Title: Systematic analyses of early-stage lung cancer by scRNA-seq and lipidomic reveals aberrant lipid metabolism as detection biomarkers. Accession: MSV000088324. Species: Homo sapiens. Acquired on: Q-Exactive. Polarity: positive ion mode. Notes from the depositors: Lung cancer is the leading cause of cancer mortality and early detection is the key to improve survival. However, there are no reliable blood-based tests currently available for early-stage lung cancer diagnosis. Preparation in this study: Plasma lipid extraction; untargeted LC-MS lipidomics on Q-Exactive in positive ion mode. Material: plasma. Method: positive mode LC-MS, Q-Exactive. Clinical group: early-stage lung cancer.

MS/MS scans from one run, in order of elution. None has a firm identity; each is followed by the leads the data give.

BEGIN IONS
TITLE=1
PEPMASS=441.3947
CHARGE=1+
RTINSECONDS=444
378.1833 4
147.0657 20 C6H11O4+
129.0551 35 C6H9O3+
111.0630 4
111.0522 4
111.0446 23 C6H7O2+
102.1284 4
101.0605 29 C5H9O2+
91.9317 24
91.9268 3
88.1127 8
85.1018 23 C6H13+
71.0863 34 C5H11+
59.0613 100
57.0708 38 C4H9+
55.0550 4 C4H7+
END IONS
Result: Likely formula C27H52O4 ([M+H]+, ion C27H53O4+). Likely class: Fatty Acyls. (p = 0.89).
Candidates for C27H52O4 [M+H]+, with the chance of each: CCCCCCCCCCCCCOC(=O)CCCCC(=O)OCCCCCCCC (in silico) (14%); not listed (86%)

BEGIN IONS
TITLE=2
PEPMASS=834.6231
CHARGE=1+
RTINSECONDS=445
784.5701 4
184.0736 100 C5H15NO4P+
125.0001 11 C2H6O4P+
86.0971 17 C5H12N+
END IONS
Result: Likely formula C45H88NO10P ([M+H]+, ion C45H89NO10P+). (p = 0.80)

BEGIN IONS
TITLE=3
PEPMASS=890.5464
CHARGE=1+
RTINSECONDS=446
890.5422 13
184.0737 100
125.0003 9
91.9345 4
91.9283 10
86.0971 23 C5H12N+
END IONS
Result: Tentative composition C47H82NNaO11P+. Another ion of the same compound would help confirm this. (p = 0.55)

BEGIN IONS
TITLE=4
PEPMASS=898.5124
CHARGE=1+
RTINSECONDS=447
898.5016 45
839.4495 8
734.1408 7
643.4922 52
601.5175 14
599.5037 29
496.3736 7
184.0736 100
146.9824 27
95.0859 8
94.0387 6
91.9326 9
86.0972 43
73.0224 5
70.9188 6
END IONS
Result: Small ions: 95.0859 C7H11+, 86.0972 C5H12N+.

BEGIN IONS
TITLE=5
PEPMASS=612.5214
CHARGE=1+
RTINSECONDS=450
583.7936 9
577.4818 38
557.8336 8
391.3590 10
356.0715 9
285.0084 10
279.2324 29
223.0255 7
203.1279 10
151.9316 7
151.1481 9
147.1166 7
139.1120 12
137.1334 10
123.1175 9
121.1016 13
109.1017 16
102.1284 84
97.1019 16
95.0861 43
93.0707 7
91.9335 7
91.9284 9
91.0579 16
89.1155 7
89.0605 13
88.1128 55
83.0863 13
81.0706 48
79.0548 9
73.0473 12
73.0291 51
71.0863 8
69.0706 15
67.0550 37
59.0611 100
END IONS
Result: Small ions: 151.1481 C11H19+, 137.1334 C10H17+, 123.1175 C9H15+, 121.1016 C9H13+, 109.1017 C8H13+, 102.1284 C6H16N+, 97.1019 C7H13+, 95.0861 C7H11+, 93.0707 C7H9+, 89.0605 C4H9O2+, 88.1128 C5H14N+, 83.0863 C6H11+, 81.0706 C6H9+, 79.0548 C6H7+, 73.0291 C3H5O2+, 71.0863 C5H11+, 69.0706 C5H9+, 67.0550 C5H7+, 59.0611 C2H7N2+.

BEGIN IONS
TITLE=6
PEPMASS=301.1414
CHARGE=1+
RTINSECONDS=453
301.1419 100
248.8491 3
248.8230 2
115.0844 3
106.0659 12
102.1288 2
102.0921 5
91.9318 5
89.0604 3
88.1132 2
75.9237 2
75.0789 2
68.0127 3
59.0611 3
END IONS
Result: Small ions: 106.0659 C7H8N+, 102.1288 C6H16N+, 102.0921 C5H12NO+, 89.0604 C4H9O2+, 88.1132 C5H14N+, 68.0127 C3H2NO+, 59.0611 C2H7N2+. Often a marker: 89.0604 (polyethylene glycol unit); isomers are possible.

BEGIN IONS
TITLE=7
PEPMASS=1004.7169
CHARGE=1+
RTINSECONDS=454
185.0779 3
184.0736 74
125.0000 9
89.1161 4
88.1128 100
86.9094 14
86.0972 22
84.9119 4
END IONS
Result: Small ions: 88.1128 C5H14N+, 86.0972 C5H12N+.

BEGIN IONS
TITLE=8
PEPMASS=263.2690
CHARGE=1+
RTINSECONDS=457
219.1745 16
133.1423 4
132.1387 100 C7H18NO+
91.9321 4
86.0972 15 C5H12N+
END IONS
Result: Tentative composition C14H35N2O2+. (p = 0.78)

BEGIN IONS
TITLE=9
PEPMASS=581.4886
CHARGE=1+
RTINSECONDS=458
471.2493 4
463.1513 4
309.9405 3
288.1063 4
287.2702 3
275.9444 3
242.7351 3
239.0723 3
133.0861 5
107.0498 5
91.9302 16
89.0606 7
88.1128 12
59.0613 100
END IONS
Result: Small ions: 89.0606 C4H9O2+, 88.1128 C5H14N+, 59.0613 C2H7N2+. Ranked ion formulas (unconfirmed): C34H65N2O5+ (59% of fragment height).

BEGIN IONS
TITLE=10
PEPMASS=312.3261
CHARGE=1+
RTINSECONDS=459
312.3264 100 C20H42NO+ (precursor)
172.1691 4
102.9508 4
91.9298 5
73.0288 4
71.0861 4 C5H11+
67.9134 4
60.0451 18 C2H6NO+
57.0708 7 C4H9+
52.0615 4
END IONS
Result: Tentative composition C20H42NO+. This scan alone may not settle the call. (p = 0.73)

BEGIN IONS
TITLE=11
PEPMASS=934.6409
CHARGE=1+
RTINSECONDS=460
750.4308 12
749.4266 43 C44H61O10+
732.4244 7
731.4171 27
694.3657 12
693.3649 45 C40H53O10+
676.3558 7
675.3538 22
639.4257 7 C39H59O7+
638.3016 5 C35H44NO10+
637.3018 23 C36H45O10+
620.2908 5
619.2912 14
583.3634 11 C35H51O7+
581.2375 9 C32H37O10+
564.2305 5
563.2277 21
528.3053 15
527.3010 75 C31H43O7+
472.2414 12
471.2383 67 C27H35O7+
416.1779 11
415.1759 95 C23H27O7+
309.1321 5
267.1222 6
220.1786 5
219.1746 74 C15H23O+ (piece *Cc1cc(C(C)(C)C)c(O)c(C(C)(C)C)c1)
205.1227 10 C13H17O2+
184.0738 23 C9H12O4+•
164.1150 6
163.1119 100 C11H15O+
159.0808 8 C11H11O+
149.0600 28 C9H9O2+
107.0497 62 C7H7O+ hydroxybenzyl
86.0972 5
83.0499 37 C5H7O+
END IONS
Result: [M+NH4]+ of C56H84O10, probably CC(C)(C)c1cc(CCC(=O)OCC(CO)(COC(=O)CCc2cc(C(C)(C)C)c(O)c(C(C)(C)C)c2)COC(=O)CCc2cc(C(C)(C)C)c(O)c(C(C)(C)C)c2)cc(C(C)(C)C)c1O. (p = 0.75).
Candidates for C56H84O10 [M+NH4]+, with the chance of each: CC(C)(C)c1cc(CCC(=O)OCC(CO)(COC(=O)CCc2cc(C(C)(C)C)c(O)c(C(C)(C)C)c2)COC(=O)CCc2cc(C(C)(C)C)c(O)c(C(C)(C)C)c2)cc(C(C)(C)C)c1O (75%); not listed (25%)

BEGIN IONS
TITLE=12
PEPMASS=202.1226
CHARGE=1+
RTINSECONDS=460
202.1229 100 C13H16NO+ (precursor)
175.0950 4
174.0916 43 C11H12NO+ (C2H4 lost)
173.0836 2
END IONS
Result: [M+H]+ of C13H15NO; best candidate, uncertain: 6-ethoxy-2,4-dimethylquinoline, CCOc1ccc2nc(C)cc(C)c2c1. (p = 0.67).
Candidates for C13H15NO [M+H]+, with the chance of each: 6-ethoxy-2,4-dimethylquinoline, CCOc1ccc2nc(C)cc(C)c2c1 (67%); not listed (33%)

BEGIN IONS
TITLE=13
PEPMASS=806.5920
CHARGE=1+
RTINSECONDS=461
563.1873 4
467.8279 4
244.0678 3
184.0737 100 C5H15NO4P+
125.0002 6 C2H6O4P+
91.9320 19
86.0972 23 C5H12N+
59.0612 6
END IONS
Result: Tentatively the lipid PC 35:1;O2 (C43H84NO10P, [M+H]+). (p = 0.56)

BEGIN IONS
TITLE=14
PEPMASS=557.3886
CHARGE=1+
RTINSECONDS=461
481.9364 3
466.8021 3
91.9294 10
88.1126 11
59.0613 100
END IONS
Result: Small ions: 88.1126 C5H14N+, 59.0613 C2H7N2+.

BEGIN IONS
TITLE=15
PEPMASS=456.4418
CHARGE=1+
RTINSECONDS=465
456.4426 100 C28H58NO3+ (precursor)
414.2670 17
284.2686 7
283.2638 51 C18H35O2+
227.2222 4
200.2011 63 C12H26NO+
125.9610 4
102.0921 16
97.0370 4
91.9300 12
88.1126 5
88.0764 10
87.1138 4
85.1019 5 C6H13+
71.0864 7 C5H11+
70.0660 5
59.0612 36
57.0706 5 C4H9+
END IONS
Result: Tentative composition C28H58NO3+. (p = 0.89)
